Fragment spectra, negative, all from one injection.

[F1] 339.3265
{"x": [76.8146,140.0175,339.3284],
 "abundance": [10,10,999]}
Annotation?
The ion is C22H43O2-. May be an in-source fragment. Elutes at 10.5 min. Collision energy 30.

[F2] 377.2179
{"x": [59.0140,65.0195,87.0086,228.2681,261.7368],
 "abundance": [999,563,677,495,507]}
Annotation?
Tentative composition C18H33O8-. (p = 0.54) The spectrum may be mixed. Elutes at 10.5 min. Collision energy 30.
Peak formulas, by exact mass: m/z 59.0140 C2H3O2-; m/z 87.0086 C3H3O3-

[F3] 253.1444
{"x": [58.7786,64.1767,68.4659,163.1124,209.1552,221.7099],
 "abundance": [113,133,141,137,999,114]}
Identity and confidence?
Likely formula C14H22O4 ([M-H]-, ion C14H21O4-). (p = 0.87) The spectrum may be mixed. Elutes at 10.5 min. Collision energy 30.
Candidates for C14H22O4 [M-H]-, with the chance of each: C=C1C(=O)OC(CCCCCCCC)C1C(=O)O 12%; other 88%
Peak formulas, by exact mass: m/z 163.1124 C11H15O- (C3H6O3 lost); m/z 209.1552 C13H21O2- (CO2 lost)

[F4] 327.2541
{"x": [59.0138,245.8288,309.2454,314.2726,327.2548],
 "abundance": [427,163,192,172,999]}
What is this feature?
The ion is C19H35O4-. The spectrum may be mixed. Elutes at 10.4 min. Collision energy 30.

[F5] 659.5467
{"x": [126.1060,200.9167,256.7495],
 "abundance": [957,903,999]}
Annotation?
Tentative composition C38H75O8-. A better scan would help confirm this. Much of the strong signal is not assigned to this ion. Elutes at 10.5 min. Collision energy 30.

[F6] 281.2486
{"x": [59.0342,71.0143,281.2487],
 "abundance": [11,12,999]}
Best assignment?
Tentative composition C18H33O2-. This ion alone may not settle the call. (p = 0.72). Elutes at 10.4 min. Collision energy 30.
Peak formulas, by exact mass: m/z 71.0143 C3H3O2-; m/z 281.2487 C18H33O2- precursor

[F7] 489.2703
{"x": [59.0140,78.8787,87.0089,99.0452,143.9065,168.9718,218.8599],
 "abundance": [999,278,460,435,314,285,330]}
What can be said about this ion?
Tentative composition C24H41O10-. This ion alone may not settle the call. (p = 0.83) The spectrum may be mixed. Elutes at 10.4 min. Collision energy 30.
Peak formulas, by exact mass: m/z 59.0140 C2H3O2-; m/z 87.0089 C3H3O3-; m/z 99.0452 C5H7O2-

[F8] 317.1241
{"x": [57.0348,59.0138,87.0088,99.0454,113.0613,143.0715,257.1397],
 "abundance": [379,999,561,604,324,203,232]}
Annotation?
Tentative composition C14H21O8-. (p = 0.57) The spectrum may be mixed. Elutes at 10.5 min. Collision energy 30.
Peak formulas, by exact mass: m/z 57.0348 C3H5O-; m/z 59.0138 C2H3O2-; m/z 87.0088 C3H3O3-; m/z 99.0454 C5H7O2-; m/z 113.0613 C6H9O2-; m/z 143.0715 C7H11O3-

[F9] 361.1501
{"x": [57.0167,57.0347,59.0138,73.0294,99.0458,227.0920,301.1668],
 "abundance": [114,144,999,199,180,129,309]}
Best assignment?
Tentative composition C16H25O9-. A better scan would help confirm this. (p = 0.83) The spectrum may be mixed. Elutes at 10.5 min. Collision energy 30.
Peak formulas, by exact mass: m/z 57.0347 C3H5O-; m/z 59.0138 C2H3O2-; m/z 73.0294 C3H5O2-; m/z 99.0458 C5H7O2-; m/z 227.0920 C11H15O5-

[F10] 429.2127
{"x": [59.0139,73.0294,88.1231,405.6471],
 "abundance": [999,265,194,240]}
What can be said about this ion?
Tentative composition C21H33O9-. (p = 0.78) The spectrum may be mixed. Elutes at 10.5 min. Collision energy 30.
Peak formulas, by exact mass: m/z 59.0139 C2H3O2-; m/z 73.0294 C3H5O2-

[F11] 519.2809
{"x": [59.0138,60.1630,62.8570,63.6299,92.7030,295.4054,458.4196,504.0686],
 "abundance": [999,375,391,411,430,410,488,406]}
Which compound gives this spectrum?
The ion is C25H43O11-. A better scan would help confirm this. Much of the strong signal is not assigned to this ion. Elutes at 10.5 min. Collision energy 30.

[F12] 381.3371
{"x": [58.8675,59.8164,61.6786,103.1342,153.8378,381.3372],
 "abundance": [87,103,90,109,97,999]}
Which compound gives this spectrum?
Tentative composition C24H45O3-. A better scan would help confirm this. Elutes at 10.5 min. Collision energy 30.

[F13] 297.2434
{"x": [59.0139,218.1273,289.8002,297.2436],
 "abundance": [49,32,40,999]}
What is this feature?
Tentative composition C18H33O3-. Elutes at 10.5 min. Collision energy 30.

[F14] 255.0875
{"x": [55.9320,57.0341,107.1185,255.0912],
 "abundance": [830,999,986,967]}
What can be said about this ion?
Tentative composition C12H15O6-. A better scan would help confirm this. The spectrum may be mixed. Elutes at 10.4 min. Collision energy 30.

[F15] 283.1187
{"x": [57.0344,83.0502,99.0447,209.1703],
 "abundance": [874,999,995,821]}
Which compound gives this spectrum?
Tentative composition C14H19O6-. (p = 0.85) The spectrum may be mixed. Elutes at 10.5 min. Collision energy 30.
Peak formulas, by exact mass: m/z 57.0344 C3H5O-; m/z 83.0502 C5H7O-; m/z 99.0447 C5H7O2-

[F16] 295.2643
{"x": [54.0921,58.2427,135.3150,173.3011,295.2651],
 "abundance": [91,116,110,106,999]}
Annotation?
Tentative composition C19H35O2-. A better scan would help confirm this. The spectrum may be mixed. Elutes at 10.5 min. Collision energy 30.

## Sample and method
Sample origin: Caenorhabditis elegans
MS platform: Thermo Orbitrap ID-X Tribrid
Method: negative mode lipidomics, C18
Genotype: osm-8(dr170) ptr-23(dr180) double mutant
Time: day 1 adult
Material: whole worms (day 1 adults)
Medium: NGM plates with OP50, 51 mM NaCl
Run details: sample source: C.Elegans tissue
Study: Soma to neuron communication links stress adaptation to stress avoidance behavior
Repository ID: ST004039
